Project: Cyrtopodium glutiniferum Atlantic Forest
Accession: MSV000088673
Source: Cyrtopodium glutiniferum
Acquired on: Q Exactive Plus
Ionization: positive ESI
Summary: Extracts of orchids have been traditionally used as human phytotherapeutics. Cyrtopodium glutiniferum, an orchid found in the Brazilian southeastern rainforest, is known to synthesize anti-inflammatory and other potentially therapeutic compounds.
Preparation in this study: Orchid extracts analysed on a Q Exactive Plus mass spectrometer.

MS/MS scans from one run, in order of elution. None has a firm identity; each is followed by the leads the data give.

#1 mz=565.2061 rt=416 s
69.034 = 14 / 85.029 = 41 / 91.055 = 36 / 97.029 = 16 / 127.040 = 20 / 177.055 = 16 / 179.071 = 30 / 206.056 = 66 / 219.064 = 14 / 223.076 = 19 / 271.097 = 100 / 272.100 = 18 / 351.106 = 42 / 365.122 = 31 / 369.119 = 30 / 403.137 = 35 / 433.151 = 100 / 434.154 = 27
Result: By mass alone: 127.040 C6H7O3+, 97.029 C5H5O2+, 91.055 C7H7+, 85.029 C4H5O2+, 69.034 C4H5O+.

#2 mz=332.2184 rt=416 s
72.082 = 41 (C4H10N+) / 74.061 = 18 (C3H8NO+) / 84.045 = 12 (C4H6NO+) / 86.097 = 11 (C5H12N+) / 98.985 = 14 / 101.072 = 23 (C4H9N2O+) / 107.050 = 18 (C7H7O+) / 121.066 = 18 (C8H9O+) / 128.108 = 16 (C7H14NO+) / 137.060 = 20 (C8H9O2+) / 144.081 = 8 (C10H10N+) / 146.060 = 15 (C9H8NO+) / 170.118 = 10 (C9H16NO2+) / 173.129 = 100 (C8H17N2O2+) / 174.133 = 10 / 188.071 = 16 / 201.124 = 62 (C9H17N2O3+) / 202.127 = 8
Result: Ion formula probably C15H30N3O5+.
Ranked candidates for C15H29N3O5 [M+H]+: Ser-Ile-Ile, CCC(C)C(NC(=O)C(NC(=O)C(N)CO)C(C)CC)C(=O)O 0.17; Thr-Val-Leu, CC(C)CC(NC(=O)C(NC(=O)C(N)C(C)O)C(C)C)C(=O)O 0.17; Ser-Leu-Ile, CCC(C)C(NC(=O)C(CC(C)C)NC(=O)C(N)CO)C(=O)O 0.05; Ser-Leu-Leu, CC(C)CC(NC(=O)C(CC(C)C)NC(=O)C(N)CO)C(=O)O 0.05; Thr-Val-Ile, CCC(C)C(NC(=O)C(NC(=O)C(N)C(C)O)C(C)C)C(=O)O 0.04; none of these 0.52

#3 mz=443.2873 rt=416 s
70.066 = 86 (C4H8N+) / 71.069 = 3 / 85.029 = 4 (C4H5O2+) / 86.097 = 47 (C5H12N+) / 97.029 = 9 (C5H5O2+) / 107.050 = 3 / 122.061 = 4 / 125.024 = 4 (C6H5O3+) / 127.039 = 5 (C6H7O3+) / 137.060 = 23 (C8H9O2+) / 138.055 = 3 / 166.051 = 7 (C8H8NO3+) / 199.181 = 5 (C11H23N2O+) / 217.119 = 100 (C9H17N2O4+) / 218.122 = 9 / 312.109 = 5 / 408.131 = 11 / 426.137 = 10
Result: Tentatively CCC(C)C(N)C(=O)NC(C(=O)N1CCCC1C(=O)NC(CC(C)C)C(=O)O)C(C)O or a related isomer (C21H38N4O6, [M+H]+).

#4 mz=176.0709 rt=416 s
81.034 = 8 (C5H5O+ (loss of C5H5NO)) / 89.039 = 18 (C7H5+ (loss of C3H5NO2)) / 91.055 = 9 (C7H7+ (loss of C3H3NO2)) / 93.071 = 12 (C7H9+ (loss of C3HNO2)) / 105.071 = 11 (C8H9+ (loss of C2HNO2)) / 117.034 = 41 (C8H5O+ (loss of C2H5NO)) / 117.070 = 8 (C9H9+ (loss of CHNO2)) / 121.102 = 11 / 130.066 = 10 (C9H8N+ (loss of CH2O2)) / 131.086 = 11 / 135.044 = 8 (C8H7O2+ (loss of C2H3N)) / 145.029 = 100 (C9H5O2+ (loss of CH5N)) / 148.076 = 9 (C9H10NO+ (loss of CO)) / 149.024 = 13 / 149.060 = 34 (C9H9O2+ (loss of HCN)) / 149.096 = 10 / 158.082 = 12 / 176.071 = 47 (C10H10NO2+ precursor)
Result: [M+H-H2O]+ of C10H11NO3; probably Ferulamide, COc1cc(C=CC(N)=O)ccc1O or a near isomer.
Ranked candidates for C10H11NO3 [M+H-H2O]+: Ferulamide, COc1cc(C=CC(N)=O)ccc1O 0.12; none of these 0.88

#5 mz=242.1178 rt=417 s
81.034 = 8 (C5H5O+) / 81.070 = 3 / 86.097 = 9 / 87.045 = 67 (C4H7O2+) / 88.048 = 3 / 91.055 = 3 / 102.092 = 4 / 105.071 = 5 (C8H9+) / 123.044 = 3 / 137.061 = 4 / 155.071 = 3 / 156.081 = 100 (C11H10N+ (loss of C4H6O2)) / 157.085 = 13 / 179.071 = 3 / 197.082 = 4 / 224.092 = 5 / 228.091 = 3 / 242.119 = 96 (C15H16NO2+ precursor)
Result: Ion C15H16NO2+, likely [M]+ of C15H16NO2; structure open.

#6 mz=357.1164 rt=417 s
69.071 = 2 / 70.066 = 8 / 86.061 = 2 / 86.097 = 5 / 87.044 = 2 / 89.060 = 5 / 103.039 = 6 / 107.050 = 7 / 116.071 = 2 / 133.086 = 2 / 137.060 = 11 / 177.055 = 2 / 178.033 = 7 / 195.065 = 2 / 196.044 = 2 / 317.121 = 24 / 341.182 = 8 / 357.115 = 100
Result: By mass alone: 116.071 C5H10NO2+, 107.050 C7H7O+, 103.039 C4H7O3+, 89.060 C4H9O2+, 87.044 C4H7O2+, 86.097 C5H12N+, 86.061 C4H8NO+.

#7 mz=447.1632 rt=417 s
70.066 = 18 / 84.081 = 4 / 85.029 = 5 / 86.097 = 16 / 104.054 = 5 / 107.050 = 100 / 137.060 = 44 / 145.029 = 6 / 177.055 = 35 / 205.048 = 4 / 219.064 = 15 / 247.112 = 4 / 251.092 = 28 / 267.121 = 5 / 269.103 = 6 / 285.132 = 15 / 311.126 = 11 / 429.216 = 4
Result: By mass alone: 107.050 C7H7O+, 86.097 C5H12N+, 70.066 C4H8N+.

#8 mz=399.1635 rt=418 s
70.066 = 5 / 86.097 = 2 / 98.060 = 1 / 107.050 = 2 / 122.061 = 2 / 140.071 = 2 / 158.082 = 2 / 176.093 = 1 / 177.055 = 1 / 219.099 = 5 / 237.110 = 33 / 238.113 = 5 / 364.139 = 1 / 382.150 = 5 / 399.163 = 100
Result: Neutral losses: C6H10O5 to 237.110, C6H12O6 to 219.099. By mass alone: 158.082 C7H12NO3+, 107.050 C7H7O+, 86.097 C5H12N+, 70.066 C4H8N+.
